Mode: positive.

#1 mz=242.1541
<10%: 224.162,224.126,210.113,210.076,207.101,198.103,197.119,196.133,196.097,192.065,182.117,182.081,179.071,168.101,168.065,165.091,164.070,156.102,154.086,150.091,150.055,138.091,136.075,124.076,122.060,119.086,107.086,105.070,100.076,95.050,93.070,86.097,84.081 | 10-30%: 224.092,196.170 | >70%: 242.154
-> Small ions: 138.091 C8H12NO+, 124.076 C7H10NO+, 122.060 C7H8NO+, 119.086 C9H11+, 107.086 C8H11+, 105.070 C8H9+, 95.050 C6H7O+, 93.070 C7H9+, 84.081 C5H10N+. It comes off at 3.4 min.

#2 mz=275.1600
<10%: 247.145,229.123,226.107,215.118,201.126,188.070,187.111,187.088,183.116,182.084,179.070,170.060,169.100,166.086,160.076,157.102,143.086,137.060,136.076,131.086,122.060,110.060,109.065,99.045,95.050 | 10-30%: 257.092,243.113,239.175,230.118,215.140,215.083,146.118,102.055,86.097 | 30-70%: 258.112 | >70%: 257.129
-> Losses from the precursor: C2H4O2 to 215.140, C5H7NO3 to 146.118. Small ions: 157.102 C12H13+, 146.118 C7H16NO2+, 110.060 C6H8NO+, 109.065 C7H9O+, 102.055 C4H8NO2+, 99.045 C5H7O2+, 95.050 C6H7O+, 86.097 C5H12N+. It comes off at 4.0 min.

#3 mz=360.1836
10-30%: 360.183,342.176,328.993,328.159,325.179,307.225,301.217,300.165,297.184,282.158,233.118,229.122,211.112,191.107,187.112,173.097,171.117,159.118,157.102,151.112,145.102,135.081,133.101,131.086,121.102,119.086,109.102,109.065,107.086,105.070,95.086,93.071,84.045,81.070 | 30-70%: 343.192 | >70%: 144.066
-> Losses from the precursor: CH4O to 328.159. Small ions: 171.117 C13H15+, 159.118 C12H15+, 157.102 C12H13+, 151.112 C10H15O+, 145.102 C11H13+, 144.066 C6H10NO3+, 135.081 C9H11O+, 133.101 C10H13+, 131.086 C10H11+, 121.102 C9H13+, 119.086 C9H11+, 109.102 C8H13+, 109.065 C7H9O+, 107.086 C8H11+, 105.070 C8H9+, 95.086 C7H11+, 93.071 C7H9+, 84.045 C4H6NO+, 81.070 C6H9+. It comes off at 9.6 min.

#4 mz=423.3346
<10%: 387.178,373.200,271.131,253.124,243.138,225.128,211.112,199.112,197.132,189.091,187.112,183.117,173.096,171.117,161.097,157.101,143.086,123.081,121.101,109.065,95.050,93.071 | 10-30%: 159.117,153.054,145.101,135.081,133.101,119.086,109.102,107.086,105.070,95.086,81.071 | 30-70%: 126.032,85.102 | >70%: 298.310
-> Small ions: 171.117 C13H15+, 159.117 C12H15+, 157.101 C12H13+, 143.086 C11H11+, 135.081 C9H11O+, 133.101 C10H13+, 123.081 C8H11O+, 121.101 C9H13+, 119.086 C9H11+, 109.102 C8H13+, 109.065 C7H9O+, 107.086 C8H11+, 105.070 C8H9+, 95.086 C7H11+, 95.050 C6H7O+, 93.071 C7H9+, 85.102 C6H13+, 81.071 C6H9+. It comes off at 9.7 min.

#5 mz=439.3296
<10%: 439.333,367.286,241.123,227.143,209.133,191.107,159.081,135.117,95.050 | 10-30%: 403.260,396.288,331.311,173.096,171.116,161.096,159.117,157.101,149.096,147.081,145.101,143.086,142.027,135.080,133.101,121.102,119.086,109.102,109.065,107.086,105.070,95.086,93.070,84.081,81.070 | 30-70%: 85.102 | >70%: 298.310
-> Losses from the precursor: C2H8NO4P to 298.310. Small ions: 159.117 C12H15+, 157.101 C12H13+, 145.101 C11H13+, 143.086 C11H11+, 135.117 C10H15+, 133.101 C10H13+, 121.102 C9H13+, 119.086 C9H11+, 109.102 C8H13+, 109.065 C7H9O+, 107.086 C8H11+, 105.070 C8H9+, 95.086 C7H11+, 95.050 C6H7O+, 93.070 C7H9+, 85.102 C6H13+, 84.081 C5H10N+, 81.070 C6H9+. It comes off at 9.7 min.

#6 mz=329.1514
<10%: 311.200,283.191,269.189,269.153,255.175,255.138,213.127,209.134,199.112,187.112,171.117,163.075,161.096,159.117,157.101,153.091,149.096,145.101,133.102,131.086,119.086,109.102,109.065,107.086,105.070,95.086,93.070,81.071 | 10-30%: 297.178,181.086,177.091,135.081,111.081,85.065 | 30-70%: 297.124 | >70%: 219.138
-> Small ions: 171.117 C13H15+, 159.117 C12H15+, 157.101 C12H13+, 149.096 C10H13O+, 135.081 C9H11O+, 133.102 C10H13+, 131.086 C10H11+, 119.086 C9H11+, 111.081 C7H11O+, 109.102 C8H13+, 109.065 C7H9O+, 107.086 C8H11+, 105.070 C8H9+, 95.086 C7H11+, 93.070 C7H9+, 85.065 C5H9O+, 81.071 C6H9+. It comes off at 10.5 min.

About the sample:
Source given for the study: environmental samples
MS platform: Q Exactive
Preparation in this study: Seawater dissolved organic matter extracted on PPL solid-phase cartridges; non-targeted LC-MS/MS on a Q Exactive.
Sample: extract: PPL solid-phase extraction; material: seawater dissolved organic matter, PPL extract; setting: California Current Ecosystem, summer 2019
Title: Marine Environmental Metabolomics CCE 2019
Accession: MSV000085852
